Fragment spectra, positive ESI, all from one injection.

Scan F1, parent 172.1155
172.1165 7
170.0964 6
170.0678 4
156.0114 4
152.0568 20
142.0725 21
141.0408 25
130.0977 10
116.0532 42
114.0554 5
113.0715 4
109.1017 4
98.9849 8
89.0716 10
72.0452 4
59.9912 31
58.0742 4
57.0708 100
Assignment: Tentative composition C9H18NS+. This spectrum alone may not be enough to confirm it. Estimated probability 0.84. Retention 4.0 min.
Peak assignments: 57.0708 C4H9+ (loss of C5H9NS); 59.9912 CH2NS+ (loss of C8H16); 109.1017 C8H13+ (loss of CH5NS); 116.0532 C5H10NS+ (loss of C4H8); 172.1165 C9H18NS+ precursor
Candidates for C9H17NS [M+H]+, with the chance of each: CC(C)CCCCCN=C=S (in silico) (11%); 1-isothiocyanato-2,4,4-trimethylpentane, CC(CN=C=S)CC(C)(C)C (7%); 2-isothiocyanato-2,4,4-trimethylpentane, CC(C)(C)CC(C)(C)N=C=S (5%); something else (77%)

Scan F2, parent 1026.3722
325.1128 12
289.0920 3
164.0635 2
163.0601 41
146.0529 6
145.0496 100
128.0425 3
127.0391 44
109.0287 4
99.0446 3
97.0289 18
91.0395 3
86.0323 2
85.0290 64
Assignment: Fragments with one fitting formula: 127.0391 C6H7O3+, 97.0289 C5H5O2+, 85.0290 C4H5O2+. Formula: undetermined. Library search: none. Retention 3.9 min.

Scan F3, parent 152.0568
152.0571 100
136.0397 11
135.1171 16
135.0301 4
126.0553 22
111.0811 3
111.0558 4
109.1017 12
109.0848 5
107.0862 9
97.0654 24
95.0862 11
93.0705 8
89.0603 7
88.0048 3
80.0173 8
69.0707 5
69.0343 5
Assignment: Composition C5H6N5O+; not identified further. Retention 4.2 min.

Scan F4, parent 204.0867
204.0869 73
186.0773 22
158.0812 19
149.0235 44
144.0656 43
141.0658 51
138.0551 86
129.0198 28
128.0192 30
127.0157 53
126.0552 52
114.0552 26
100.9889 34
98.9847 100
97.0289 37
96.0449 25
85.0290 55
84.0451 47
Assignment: Composition C8H14NO5+; not identified further. Estimated probability 1.00. Retention 3.9 min.
Peak assignments: 84.0451 C4H6NO+ (loss of C4H8O4); 85.0290 C4H5O2+ (loss of C4H9NO3); 96.0449 C5H6NO+ (loss of C3H8O4); 97.0289 C5H5O2+ (loss of C3H9NO3); 114.0552 C5H8NO2+ (loss of C3H6O3); 126.0552 C6H8NO2+ (loss of C2H6O3); 138.0551 C7H8NO2+ (loss of CH6O3); 144.0656 C6H10NO3+ (loss of C2H4O2); 158.0812 C7H12NO3+ (loss of CH2O2); 186.0773 C8H12NO4+ (loss of H2O); 204.0869 C8H14NO5+ precursor
Candidates, with the chance of each: N-Acetyl-D-Mannosamine, CC(=O)NC(C=O)C(O)C(O)C(O)CO as [M+H-H2O]+ (10%); CC1=NC2C(O1)OC(CO)C(O)C2O as [M+H]+ (8%); N-acetylglucosamine, CC(=O)NC1C(O)OC(CO)C(O)C1O as [M+H-H2O]+ (7%); OCC1OC2OCC=NC2C(O)C1O as [M+H]+ (3%); something else (72%)

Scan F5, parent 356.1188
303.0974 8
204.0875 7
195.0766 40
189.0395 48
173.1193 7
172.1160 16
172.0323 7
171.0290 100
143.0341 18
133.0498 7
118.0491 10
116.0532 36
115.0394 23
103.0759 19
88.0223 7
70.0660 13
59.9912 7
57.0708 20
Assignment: Likely formula C12H18O11 ([M+NH4]+, ion C12H22NO11+). Estimated probability 0.85. Retention 3.8 min.
Peak assignments: 57.0708 C4H9+; 103.0759 C5H11O2+; 115.0394 C5H7O3+; 133.0498 C5H9O4+; 143.0341 C6H7O4+; 171.0290 C7H7O5+ (loss of C5H15NO6); 189.0395 C7H9O6+ (loss of C5H13NO5); 204.0875 C8H14NO5+ (loss of C4H8O6)

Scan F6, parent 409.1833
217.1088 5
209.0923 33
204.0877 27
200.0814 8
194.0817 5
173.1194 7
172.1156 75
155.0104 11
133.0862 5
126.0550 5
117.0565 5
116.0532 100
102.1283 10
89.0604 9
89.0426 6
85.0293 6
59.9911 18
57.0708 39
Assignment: Tentative composition C19H30NaO8+. This spectrum alone may not be enough to confirm it. Some main peaks are unassigned, so the spectrum may be mixed. Retention 3.8 min.

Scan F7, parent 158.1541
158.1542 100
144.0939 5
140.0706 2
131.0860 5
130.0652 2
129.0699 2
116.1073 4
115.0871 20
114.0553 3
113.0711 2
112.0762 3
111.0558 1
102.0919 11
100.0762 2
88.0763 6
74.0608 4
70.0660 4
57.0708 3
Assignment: Likely formula C9H19NO ([M+H]+, ion C9H20NO+). Retention 4.1 min.

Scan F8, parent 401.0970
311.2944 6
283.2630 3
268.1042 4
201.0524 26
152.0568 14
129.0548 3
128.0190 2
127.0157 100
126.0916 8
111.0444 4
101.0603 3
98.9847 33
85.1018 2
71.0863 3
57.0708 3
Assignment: Fragments with one fitting formula: 126.0916 C7H12NO+. Formula: undetermined. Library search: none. Retention 3.9 min.

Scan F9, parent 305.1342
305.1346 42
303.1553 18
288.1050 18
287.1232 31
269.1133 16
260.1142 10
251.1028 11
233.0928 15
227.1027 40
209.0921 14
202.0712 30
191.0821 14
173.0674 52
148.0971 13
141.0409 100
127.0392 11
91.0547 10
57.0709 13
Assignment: Likely formula C12H20N2O7 ([M+H]+, ion C12H21N2O7+). Retention 4.2 min.

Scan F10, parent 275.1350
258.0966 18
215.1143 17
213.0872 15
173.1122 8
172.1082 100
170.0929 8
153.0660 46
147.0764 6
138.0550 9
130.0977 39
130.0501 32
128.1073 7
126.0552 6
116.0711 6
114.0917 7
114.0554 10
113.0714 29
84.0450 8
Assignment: Likely formula C10H18N4O5 ([M+H]+, ion C10H19N4O5+). Estimated probability 0.80. Retention 4.1 min.
Peak assignments: 84.0450 C4H6NO+ (loss of C6H13N3O4); 113.0714 C5H9N2O+ (loss of C5H10N2O4); 114.0554 C5H8NO2+ (loss of C5H11N3O3); 114.0917 C6H12NO+ (loss of C4H7N3O4); 116.0711 C5H10NO2+ (loss of C5H9N3O3); 126.0552 C6H8NO2+ (loss of C4H11N3O3); 128.1073 C7H14NO+ (loss of C3H5N3O4); 130.0501 C5H8NO3+ (loss of C5H11N3O2); 130.0977 C5H12N3O+ (loss of C5H7NO4); 138.0550 C7H8NO2+ (loss of C3H11N3O3); 147.0764 C5H11N2O3+ (loss of C5H8N2O2); 153.0660 C7H9N2O2+ (loss of C3H10N2O3); 170.0929 C7H12N3O2+ (loss of C3H7NO3); 172.1082 C7H14N3O2+ (loss of C3H5NO3); 213.0872 C9H13N2O4+ (loss of CH6N2O); 215.1143 C8H15N4O3+ (loss of C2H4O2)

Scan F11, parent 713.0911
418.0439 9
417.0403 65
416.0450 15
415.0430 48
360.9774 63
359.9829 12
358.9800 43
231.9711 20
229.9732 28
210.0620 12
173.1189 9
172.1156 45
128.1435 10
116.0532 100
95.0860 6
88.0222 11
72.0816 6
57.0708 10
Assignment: Fragments with one fitting formula: 128.1435 C8H18N+, 95.0860 C7H11+. Formula: undetermined. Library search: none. Retention 4.2 min.

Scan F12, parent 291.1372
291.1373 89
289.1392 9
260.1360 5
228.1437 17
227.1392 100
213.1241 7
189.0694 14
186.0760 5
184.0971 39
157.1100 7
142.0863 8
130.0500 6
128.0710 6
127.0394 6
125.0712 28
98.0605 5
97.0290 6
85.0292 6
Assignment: Tentative composition C12H23N2O4S+. Estimated probability 0.65. Retention 4.0 min.
Peak assignments: 85.0292 C4H5O2+; 97.0290 C5H5O2+ (loss of C7H18N2O2S); 98.0605 C5H8NO+ (loss of C7H15NO3S); 125.0712 C6H9N2O+ (loss of C6H14O3S); 127.0394 C6H7O3+ (loss of C6H16N2OS); 128.0710 C6H10NO2+ (loss of C6H13NO2S); 130.0500 C5H8NO3+ (loss of C7H15NOS); 142.0863 C7H12NO2+ (loss of C5H11NO2S); 184.0971 C9H14NO3+ (loss of C3H9NOS); 186.0760 C8H12NO4+ (loss of C4H11NS); 189.0694 C7H13N2O2S+ (loss of C5H10O2); 213.1241 C10H17N2O3+ (loss of C2H6OS); 227.1392 C11H19N2O3+ (loss of CH4OS); 291.1373 C12H23N2O4S+ precursor

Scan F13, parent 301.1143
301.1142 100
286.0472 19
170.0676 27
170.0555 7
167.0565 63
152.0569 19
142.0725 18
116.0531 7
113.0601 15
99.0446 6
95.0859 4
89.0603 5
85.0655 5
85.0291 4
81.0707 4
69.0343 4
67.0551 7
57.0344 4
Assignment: Fragments with one fitting formula: 167.0565 C6H7N4O2+, 113.0601 C6H9O2+, 99.0446 C5H7O2+, 95.0859 C7H11+, 89.0603 C4H9O2+, 85.0655 C5H9O+. Formula: undetermined. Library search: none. Retention 4.1 min.

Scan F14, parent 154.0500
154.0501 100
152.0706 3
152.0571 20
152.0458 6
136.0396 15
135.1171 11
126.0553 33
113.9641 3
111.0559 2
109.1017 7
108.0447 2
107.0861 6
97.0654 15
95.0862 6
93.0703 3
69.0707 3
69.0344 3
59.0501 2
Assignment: Likely formula C7H7NO3 ([M+H]+, ion C7H8NO3+). Retention 4.2 min.

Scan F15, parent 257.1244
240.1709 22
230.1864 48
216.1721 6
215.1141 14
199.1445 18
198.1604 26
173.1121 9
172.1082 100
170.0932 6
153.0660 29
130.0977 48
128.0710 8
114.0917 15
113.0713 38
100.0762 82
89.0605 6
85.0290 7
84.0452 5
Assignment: Likely formula C10H16N4O4 ([M+H]+, ion C10H17N4O4+). Estimated probability 0.78. Retention 4.0 min.
Peak assignments: 84.0452 C4H6NO+ (loss of C6H11N3O3); 85.0290 C4H5O2+ (loss of C6H12N4O2); 89.0605 C4H9O2+ (loss of C6H8N4O2); 100.0762 C5H10NO+ (loss of C5H7N3O3); 113.0713 C5H9N2O+ (loss of C5H8N2O3); 114.0917 C6H12NO+ (loss of C4H5N3O3); 128.0710 C6H10NO2+ (loss of C4H7N3O2); 130.0977 C5H12N3O+ (loss of C5H5NO3); 153.0660 C7H9N2O2+ (loss of C3H8N2O2); 170.0932 C7H12N3O2+ (loss of C3H5NO2); 172.1082 C7H14N3O2+ (loss of C3H3NO2); 215.1141 C8H15N4O3+ (loss of C2H2O)

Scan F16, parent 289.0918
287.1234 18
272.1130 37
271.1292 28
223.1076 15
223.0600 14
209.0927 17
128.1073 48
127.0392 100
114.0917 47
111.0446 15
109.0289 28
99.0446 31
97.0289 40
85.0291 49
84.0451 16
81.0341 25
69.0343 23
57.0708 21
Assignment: Neutral losses: C6H10O5 to 127.0392, C6H12O6 to 109.0289. Fragments with one fitting formula: 127.0392 C6H7O3+, 114.0917 C6H12NO+, 111.0446 C6H7O2+, 109.0289 C6H5O2+, 99.0446 C5H7O2+, 97.0289 C5H5O2+, 85.0291 C4H5O2+, 81.0341 C5H5O+. Formula: undetermined. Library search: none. Retention 4.3 min.

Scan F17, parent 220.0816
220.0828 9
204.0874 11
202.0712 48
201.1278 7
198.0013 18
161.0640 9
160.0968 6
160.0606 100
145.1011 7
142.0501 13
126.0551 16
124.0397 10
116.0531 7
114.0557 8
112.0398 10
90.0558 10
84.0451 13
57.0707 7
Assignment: Likely formula C8H13NO6 ([M+H]+, ion C8H14NO6+). Estimated probability 0.78. Retention 4.2 min.
Peak assignments: 57.0707 C4H9+ (loss of C4H5NO6); 84.0451 C4H6NO+ (loss of C4H8O5); 90.0558 C3H8NO2+ (loss of C5H6O4); 112.0398 C5H6NO2+ (loss of C3H8O4); 114.0557 C5H8NO2+ (loss of C3H6O4); 124.0397 C6H6NO2+ (loss of C2H8O4); 126.0551 C6H8NO2+ (loss of C2H6O4); 142.0501 C6H8NO3+ (loss of C2H6O3); 160.0606 C6H10NO4+ (loss of C2H4O2); 202.0712 C8H12NO5+ (loss of H2O); 220.0828 C8H14NO6+ precursor
Candidates for C8H13NO6 [M+H]+, with the chance of each: CC(=O)NC1C(=O)OC(CO)C(O)C1O (18%); something else (82%)

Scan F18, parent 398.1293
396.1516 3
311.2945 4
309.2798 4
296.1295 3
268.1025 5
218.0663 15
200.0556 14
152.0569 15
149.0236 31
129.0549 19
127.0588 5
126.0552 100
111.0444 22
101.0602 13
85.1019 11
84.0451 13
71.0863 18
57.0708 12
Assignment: Likely formula C14H23NO12 ([M+H]+, ion C14H24NO12+). Estimated probability 0.76. Retention 3.8 min.
Peak assignments: 57.0708 C4H9+; 71.0863 C5H11+; 84.0451 C4H6NO+; 85.1019 C6H13+; 101.0602 C5H9O2+; 111.0444 C6H7O2+; 126.0552 C6H8NO2+; 129.0549 C6H9O3+; 149.0236 C8H5O3+; 200.0556 C8H10NO5+ (loss of C6H14O7); 218.0663 C8H12NO6+ (loss of C6H12O6); 268.1025 C9H18NO8+ (loss of C5H6O4)

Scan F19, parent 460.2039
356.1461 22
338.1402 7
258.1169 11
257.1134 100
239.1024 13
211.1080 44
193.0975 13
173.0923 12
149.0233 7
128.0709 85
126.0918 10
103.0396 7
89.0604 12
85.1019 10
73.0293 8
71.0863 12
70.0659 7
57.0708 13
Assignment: Fragments with one fitting formula: 173.0923 C7H13N2O3+, 149.0233 C8H5O3+, 128.0709 C6H10NO2+, 126.0918 C7H12NO+, 103.0396 C4H7O3+, 89.0604 C4H9O2+, 85.1019 C6H13+. Formula candidates: C18H30N5O9+ (score 0.11, explains 81%). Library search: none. Retention 4.0 min.

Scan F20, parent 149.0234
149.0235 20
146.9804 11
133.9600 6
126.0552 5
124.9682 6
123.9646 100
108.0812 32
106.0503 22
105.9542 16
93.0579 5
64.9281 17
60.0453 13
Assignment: Tentative composition C8H5O3+. Possibly formed in the source. Some main peaks are unassigned, so the spectrum may be mixed. Retention 3.9 min.

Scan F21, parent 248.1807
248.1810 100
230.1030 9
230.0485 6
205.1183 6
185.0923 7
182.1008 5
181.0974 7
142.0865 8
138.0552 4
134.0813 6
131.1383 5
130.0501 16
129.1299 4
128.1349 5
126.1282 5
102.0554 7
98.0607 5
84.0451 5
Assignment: Fragments with one fitting formula: 126.1282 C8H16N+. Formula: undetermined. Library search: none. Retention 4.0 min.

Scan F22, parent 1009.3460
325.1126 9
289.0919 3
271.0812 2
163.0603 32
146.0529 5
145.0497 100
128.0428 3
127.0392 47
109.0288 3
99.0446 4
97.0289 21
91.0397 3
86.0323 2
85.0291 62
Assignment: Fragments with one fitting formula: 163.0603 C6H11O5+, 145.0497 C6H9O4+, 127.0392 C6H7O3+, 97.0289 C5H5O2+, 85.0291 C4H5O2+. Formula: undetermined. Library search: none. Retention 4.3 min.

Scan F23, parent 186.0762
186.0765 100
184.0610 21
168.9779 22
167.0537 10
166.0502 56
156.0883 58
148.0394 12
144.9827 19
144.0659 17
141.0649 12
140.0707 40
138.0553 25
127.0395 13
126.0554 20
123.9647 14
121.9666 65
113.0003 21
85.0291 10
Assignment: Composition C8H12NO4+; not identified further. Retention 4.2 min.

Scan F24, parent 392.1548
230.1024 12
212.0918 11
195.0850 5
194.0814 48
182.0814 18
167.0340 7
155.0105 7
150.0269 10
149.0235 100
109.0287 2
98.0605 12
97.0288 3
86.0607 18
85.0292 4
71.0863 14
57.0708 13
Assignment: Tentative composition C16H26NO10+. Estimated probability 0.76. Retention 3.9 min.
Peak assignments: 57.0708 C4H9+; 71.0863 C5H11+; 86.0607 C4H8NO+; 98.0605 C5H8NO+; 149.0235 C8H5O3+; 167.0340 C8H7O4+; 182.0814 C9H12NO3+; 194.0814 C10H12NO3+ (loss of C6H14O7); 212.0918 C10H14NO4+ (loss of C6H12O6); 230.1024 C10H16NO5+ (loss of C6H10O5)

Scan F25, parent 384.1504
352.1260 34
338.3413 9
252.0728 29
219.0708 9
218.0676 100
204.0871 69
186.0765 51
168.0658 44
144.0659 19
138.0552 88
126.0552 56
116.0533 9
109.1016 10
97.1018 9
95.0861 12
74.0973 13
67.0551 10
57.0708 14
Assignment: Composition C14H26NO11+; not identified further. Estimated probability 1.00. Retention 4.1 min.
Peak assignments: 57.0708 C4H9+; 67.0551 C5H7+; 74.0973 C4H12N+; 95.0861 C7H11+; 97.1018 C7H13+; 109.1016 C8H13+; 126.0552 C6H8NO2+; 138.0552 C7H8NO2+; 144.0659 C6H10NO3+; 168.0658 C8H10NO3+; 186.0765 C8H12NO4+ (loss of C6H14O7); 204.0871 C8H14NO5+ (loss of C6H12O6); 252.0728 C8H14NO8+ (loss of C6H12O3)

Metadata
Source: Streptomyces nojiriensis
MS platform: Q Exactive HF
Genotype: wild type
Strain: JCM 3382
Genome: CP071139
Material: culture extract
Study: LC-MS/MS analaysis of Streptomyces nojiriensis JCM 3382 for secondary metabolite screening
Tags: Streptomyces nojiriensis JCM 3382, antibiotics, nojirimycin, biosynthetic gene cluster, secondary metabolism, comparative genomics
MassIVE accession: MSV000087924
